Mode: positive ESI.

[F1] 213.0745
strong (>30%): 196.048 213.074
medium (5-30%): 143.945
[M+K]+ of C6H14N4O2; best candidate, uncertain: Arginine, NC(N)=NCCCC(N)C(=O)O. Likely class: Carboxylic acids and derivatives. Another ion of the same compound would help confirm this. It comes off at 14 s.
Annotated peaks: 196.048 C6H11KN3O2+ (loss of NH3); 213.074 precursor

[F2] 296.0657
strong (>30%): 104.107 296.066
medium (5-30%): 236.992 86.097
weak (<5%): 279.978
Likely Glycero-3-phosphocholine, C[N+](C)(C)CCOP(=O)([O-])OCC(O)CO (C8H20NO6P, [M+K]+). It comes off at 14 s.
Annotated peaks: 86.097 C5H12N+; 104.107 C5H14NO+ choline; 236.992 C5H11KO6P+ (piece *CCOP(=O)([O-])OCC(O)CO); 296.066 precursor
Candidates for C8H20NO6P [M+K]+, with the chance of each: Glycero-3-phosphocholine, C[N+](C)(C)CCOP(=O)([O-])OCC(O)CO 87%; something else 13%

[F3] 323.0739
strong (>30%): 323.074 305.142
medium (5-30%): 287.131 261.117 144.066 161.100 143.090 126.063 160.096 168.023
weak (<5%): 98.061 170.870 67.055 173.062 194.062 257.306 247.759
Low-mass fragments fit 144.066 C6H10NO3+, 98.061 C5H8NO+, 67.055 C5H7+. It comes off at 15 s.

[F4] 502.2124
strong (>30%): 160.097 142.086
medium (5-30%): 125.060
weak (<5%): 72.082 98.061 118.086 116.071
Candidate ion formulas, none certain: C19H36NO14+ 0.82; C32H28N3O3+ 0.14. Under C19H36NO14+: peaks explained: 160.097 C7H14NO3+, 125.060 C7H9O2+. It comes off at 16 s.

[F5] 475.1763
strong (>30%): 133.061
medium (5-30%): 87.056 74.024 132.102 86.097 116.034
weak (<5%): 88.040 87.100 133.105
Candidate ion formulas, none certain: C16H31N2O14+ 0.20. Low-mass fragments fit 116.034 C4H6NO3+, 87.056 C3H7N2O+, 86.097 C5H12N+, 74.024 C2H4NO2+. It comes off at 17 s.

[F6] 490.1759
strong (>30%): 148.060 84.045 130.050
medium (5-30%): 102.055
Likely magnesium adduct ion: MgC17H30N4O11+. It comes off at 17 s.

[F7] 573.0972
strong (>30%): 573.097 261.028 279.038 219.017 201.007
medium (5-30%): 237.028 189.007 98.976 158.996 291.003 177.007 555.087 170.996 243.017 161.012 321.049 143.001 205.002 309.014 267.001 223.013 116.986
Candidate ion formulas, none certain: C18H26N2O17P+ 0.09. Precursor loses H2O to 555.087. It comes off at 18 s.

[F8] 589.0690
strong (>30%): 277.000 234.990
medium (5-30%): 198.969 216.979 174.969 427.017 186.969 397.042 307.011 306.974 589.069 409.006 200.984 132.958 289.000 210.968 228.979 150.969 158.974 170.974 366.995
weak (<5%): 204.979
Candidate ion formulas, none certain: C17H28NaO17P2+ 0.11. Precursor loses C6H10O5 to 427.017, C6H12O6 to 409.006. It comes off at 18 s.

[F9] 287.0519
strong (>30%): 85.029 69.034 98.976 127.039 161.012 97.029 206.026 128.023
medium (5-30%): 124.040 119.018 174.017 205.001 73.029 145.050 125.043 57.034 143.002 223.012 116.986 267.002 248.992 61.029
Low-mass fragments fit 127.039 C6H7O3+, 124.040 C6H6NO2+, 97.029 C5H5O2+, 85.029 C4H5O2+, 73.029 C3H5O2+, 69.034 C4H5O+, 61.029 C2H5O2+, 57.034 C3H5O+. It comes off at 19 s.

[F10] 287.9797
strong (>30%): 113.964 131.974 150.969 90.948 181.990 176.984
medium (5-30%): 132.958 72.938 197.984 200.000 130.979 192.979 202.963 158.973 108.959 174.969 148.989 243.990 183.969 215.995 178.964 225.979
Reads as inorganic or metal-containing ion. It comes off at 19 s.

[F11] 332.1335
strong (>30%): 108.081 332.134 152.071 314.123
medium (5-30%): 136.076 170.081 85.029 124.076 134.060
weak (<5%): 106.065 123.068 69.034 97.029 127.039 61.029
[M+H]+ of C14H21NO8; a weak lead is Pyridoxine + O-Hex, Cc1ncc(COC2OC(CO)C(O)C(O)C2O)c(CO)c1O or something close to it. It comes off at 19 s.
Annotated peaks: 85.029 C4H5O2+; 108.081 C7H10N+; 124.076 C7H10NO+; 134.060 C8H8NO+; 136.076 C8H10NO+; 152.071 C8H10NO2+; 170.081 C8H12NO3+; 314.123 C14H20NO7+ (loss of H2O); 332.134 precursor
Candidates for C14H21NO8 [M+H]+, with the chance of each: Pyridoxine + O-Hex, Cc1ncc(COC2OC(CO)C(O)C(O)C2O)c(CO)c1O 24%; Cc1ncc(COCC2OC(O)C(O)C(O)C2O)c(CO)c1O 6%; Cc1ncc(COC2(CO)OC(CO)C(O)C2O)c(CO)c1O 4%; something else 66%

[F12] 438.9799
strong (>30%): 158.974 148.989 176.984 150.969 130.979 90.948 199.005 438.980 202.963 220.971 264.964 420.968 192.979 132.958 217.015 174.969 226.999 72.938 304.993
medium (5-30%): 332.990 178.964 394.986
Reads as inorganic or metal-containing ion. It comes off at 20 s.

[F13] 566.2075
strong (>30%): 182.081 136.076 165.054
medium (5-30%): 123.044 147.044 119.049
Candidate ion formulas, none certain: C23H36NO15+ 0.88. Top candidate: [M+NH4]+ of C23H32O15. Under C23H36NO15+: main product ions: 182.081 C9H12NO3+, 165.054 C9H9O3+, 147.044 C9H7O2+, 123.044 C7H7O2+, 119.049 C8H7O+. It comes off at 20 s.

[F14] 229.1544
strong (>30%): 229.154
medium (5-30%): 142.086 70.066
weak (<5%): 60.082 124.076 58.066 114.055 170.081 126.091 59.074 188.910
Likely Tmap, CC(C(=O)N1CCCC1C(=O)[O-])[N+](C)(C)C (C11H21N2O3, [M]+). It comes off at 22 s.
Annotated peaks: 58.066 C3H8N+; 60.082 C3H10N+ protonated trimethylamine; 70.066 C4H8N+ pyrrolinium (proline/pyrrolidine immonium); 114.055 C5H8NO2+; 124.076 C7H10NO+; 142.086 C7H12NO2+ (loss of C4H9NO); 170.081 C8H12NO3+ (loss of C3H9N); 229.154 precursor
Candidates for C11H20N2O3 [M]+, with the chance of each: Tmap, CC(C(=O)N1CCCC1C(=O)[O-])[N+](C)(C)C 71%; something else 29%

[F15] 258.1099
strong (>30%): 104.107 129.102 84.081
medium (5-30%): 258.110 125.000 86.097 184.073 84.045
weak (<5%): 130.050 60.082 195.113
Low-mass fragments fit 104.107 C5H14NO+, 86.097 C5H12N+, 84.081 C5H10N+, 84.045 C4H6NO+. Possible markers: 104.107 (choline), 84.081 (lysine or pipecolate immonium). It comes off at 22 s.

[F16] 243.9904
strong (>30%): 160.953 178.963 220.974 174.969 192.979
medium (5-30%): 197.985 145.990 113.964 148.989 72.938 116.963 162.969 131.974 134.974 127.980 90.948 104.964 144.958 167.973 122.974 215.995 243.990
Reads as inorganic or metal-containing ion. It comes off at 24 s.

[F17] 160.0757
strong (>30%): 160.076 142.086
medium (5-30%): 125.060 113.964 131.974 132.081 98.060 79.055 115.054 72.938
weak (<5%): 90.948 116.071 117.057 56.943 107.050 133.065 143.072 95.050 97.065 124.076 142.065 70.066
Ion formula C10H10NO+; adduct and structure open. This scan alone may not settle the call. It comes off at 24 s.

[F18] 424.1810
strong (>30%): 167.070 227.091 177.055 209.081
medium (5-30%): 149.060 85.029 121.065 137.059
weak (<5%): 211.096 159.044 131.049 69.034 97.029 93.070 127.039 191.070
[M+NH4]+ of C17H26O11; a weak lead is COc1cc(C(O)C(CO)OC2OC(CO)C(O)C(O)C2O)cc(OC)c1O or something close to it. It comes off at 25 s.
Annotated peaks: 85.029 C4H5O2+; 121.065 C8H9O+; 137.059 C8H9O2+; 149.060 C9H9O2+; 167.070 C9H11O3+; 177.055 C10H9O3+; 209.081 C11H13O4+; 211.096 C11H15O4+; 227.091 C11H15O5+
Candidates for C17H26O11 [M+NH4]+, with the chance of each: COc1cc(C(O)C(O)CO)cc(OC)c1OC1OC(CO)C(O)C(O)C1O 15%; COc1cc(C(O)C(CO)OC2OC(CO)C(O)C(O)C2O)cc(OC)c1O 13%; COc1cc(C(OC2OC(CO)C(O)C(O)C2O)C(O)CO)cc(OC)c1O 12%; COc1cc(C(O)C(O)COC2OC(CO)C(O)C(O)C2O)cc(OC)c1O 3%; something else 57%

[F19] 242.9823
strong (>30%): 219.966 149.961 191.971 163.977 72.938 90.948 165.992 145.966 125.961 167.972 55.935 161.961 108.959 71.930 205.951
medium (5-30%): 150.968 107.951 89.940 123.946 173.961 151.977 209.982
Reads as inorganic or metal-containing ion. It comes off at 26 s.

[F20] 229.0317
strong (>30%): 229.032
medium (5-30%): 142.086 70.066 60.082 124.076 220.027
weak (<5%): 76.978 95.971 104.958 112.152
Unknown. It comes off at 26 s.

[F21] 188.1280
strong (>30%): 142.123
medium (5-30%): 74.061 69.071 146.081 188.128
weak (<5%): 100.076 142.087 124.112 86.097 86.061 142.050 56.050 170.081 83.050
[M+H]+ of C9H17NO3; best candidate, uncertain: CC(O)C(NC1CCCC1)C(=O)O. It comes off at 26 s.
Annotated peaks: 69.071 C5H9+; 74.061 C3H8NO+; 142.123 C8H16NO+ (loss of CH2O2); 146.081 C6H12NO3+ (loss of C3H6); 188.128 precursor
Candidates for C9H17NO3 [M+H]+, with the chance of each: CC(O)C(NC1CCCC1)C(=O)O 64%; 3-methyl-2-(2-oxopropylamino)pentanoic acid, CCC(C)C(NCC(C)=O)C(=O)O 8%; 4-methyl-2-(2-oxopropylamino)pentanoic acid, CC(=O)CNC(CC(C)C)C(=O)O 3%; something else 25%

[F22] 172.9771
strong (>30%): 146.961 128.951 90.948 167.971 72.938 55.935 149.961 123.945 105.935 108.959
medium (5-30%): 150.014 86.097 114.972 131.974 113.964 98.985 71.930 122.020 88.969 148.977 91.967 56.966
Reads as inorganic or metal-containing ion. It comes off at 27 s.

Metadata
Sample origin: Solanum tuberosum
MS platform: Orbitrap
Sample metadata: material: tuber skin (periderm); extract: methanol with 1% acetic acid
